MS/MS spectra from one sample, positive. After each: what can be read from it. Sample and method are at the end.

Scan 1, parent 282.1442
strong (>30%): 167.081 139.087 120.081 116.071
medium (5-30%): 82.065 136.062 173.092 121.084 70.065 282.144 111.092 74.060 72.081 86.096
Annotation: By mass alone: 173.092 C7H13N2O3+, 167.081 C8H11N2O2+, 139.087 C7H11N2O+, 136.062 C5H6N5+, 120.081 C8H10N+, 116.071 C5H10NO2+, 111.092 C6H11N2+, 86.096 C5H12N+, 82.065 C5H8N+, 74.060 C3H8NO+, 72.081 C4H10N+, 70.065 C4H8N+. Possible markers: 136.062 (protonated adenine), 120.081 (phenylalanine immonium). Tentative formulas, best first: C13H20N3O4+ 0.24. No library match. Elutes at 130 s.

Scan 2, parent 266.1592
strong (>30%): 120.081 [C8H10N+] 86.096 [C5H12N+]
medium (5-30%): 72.081 [C4H10N+] 84.081 [C5H10N+] 70.065 [C4H8N+] 129.102 248.078 147.113 130.086 [C6H12NO2+] 175.119 201.123 110.071 206.067 156.077
Annotation: Best ion formula, uncertain: C11H24NO6+. This ion alone may not settle the call. Elutes at 132 s.

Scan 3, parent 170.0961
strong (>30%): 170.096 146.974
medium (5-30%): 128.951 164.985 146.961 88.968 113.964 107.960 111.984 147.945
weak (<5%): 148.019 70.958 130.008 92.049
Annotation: Best ion formula, uncertain: C12H12N+. Elutes at 132 s.

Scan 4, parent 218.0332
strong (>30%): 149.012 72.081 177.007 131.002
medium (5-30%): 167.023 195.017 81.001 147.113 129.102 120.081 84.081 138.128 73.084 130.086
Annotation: Likely metal adduct ion. A better scan would help confirm this. Elutes at 133 s.

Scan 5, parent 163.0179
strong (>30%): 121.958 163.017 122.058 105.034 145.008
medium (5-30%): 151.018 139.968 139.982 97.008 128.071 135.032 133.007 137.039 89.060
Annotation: Losses from the precursor: H2O to 145.008, CH2O to 133.007. No formula scored well. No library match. Elutes at 134 s.

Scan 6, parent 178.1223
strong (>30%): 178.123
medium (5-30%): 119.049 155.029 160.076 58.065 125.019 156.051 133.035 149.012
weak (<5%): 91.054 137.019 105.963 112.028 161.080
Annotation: Best ion formula, uncertain: C11H16NO+. Elutes at 134 s.

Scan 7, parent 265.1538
strong (>30%): 120.081 [C8H10N+] 166.087 [C9H12NO2+ loss of C5H9NO] 149.032 86.097 [C5H12N+]
medium (5-30%): 100.076 [C5H10NO+] 202.038 84.081 [C5H10N+] 129.102 [C6H13N2O+]
weak (<5%): 184.028 70.065 [C4H8N+] 90.893 123.834 51.005
Annotation: Likely formula C14H20N2O3 ([M+H]+, ion C14H21N2O3+). Likely class: Carboxylic acids and derivatives. Elutes at 135 s.
Possible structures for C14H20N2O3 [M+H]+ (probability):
21% 2-(4-aminopentanoylamino)-3-phenylpropanoic acid, CC(N)CCC(=O)NC(Cc1ccccc1)C(=O)O
12% 2-(5-aminopentanoylamino)-3-phenylpropanoic acid, NCCCCC(=O)NC(Cc1ccccc1)C(=O)O
3% 2-[(4-amino-2-methylbutanoyl)amino]-3-phenylpropanoic acid, CC(CCN)C(=O)NC(Cc1ccccc1)C(=O)O
64% something else

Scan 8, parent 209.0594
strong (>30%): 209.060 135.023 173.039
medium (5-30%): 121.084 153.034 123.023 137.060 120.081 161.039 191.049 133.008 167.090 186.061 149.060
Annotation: Reads as calcium adduct ion (CaC8H13N2O2+). Elutes at 135 s.

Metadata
Sample origin: Canis lupus
Instrument: Q Exactive
Preparation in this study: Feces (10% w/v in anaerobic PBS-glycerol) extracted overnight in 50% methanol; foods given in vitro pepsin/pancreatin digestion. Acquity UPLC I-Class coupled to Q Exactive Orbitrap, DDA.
Run details: extract: 50% methanol; method: LC-MS/MS, Q Exactive, DDA; material: feces
Study: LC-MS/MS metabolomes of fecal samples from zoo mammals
